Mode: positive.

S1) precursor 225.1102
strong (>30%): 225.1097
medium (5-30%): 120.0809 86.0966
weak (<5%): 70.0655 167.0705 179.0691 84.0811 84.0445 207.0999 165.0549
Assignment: Mass differences fit H2O to 207.0999, C2H6O to 179.0691. Low-mass fragments fit 167.0705 C9H11O3+, 120.0809 C8H10N+, 86.0966 C5H12N+, 84.0811 C5H10N+, 70.0655 C4H8N+. Commonly read as 120.0809 (phenylalanine immonium), 86.0966 (leucine or isoleucine immonium), 84.0811 (lysine or pipecolate immonium), though other structures fit. Elutes at 0.6 min.

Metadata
Sample origin: Homo sapiens
Instrument: Q Exactive
Sample metadata: time: day 32; extract: methanol-water (4:1); material: saliva swab; method: C18 reverse phase, positive ESI, Q Exactive; clinical group: Staphylococcus aureus device infection; treatment: bacteriophage therapy with antibiotics
Study: Bacteriophage
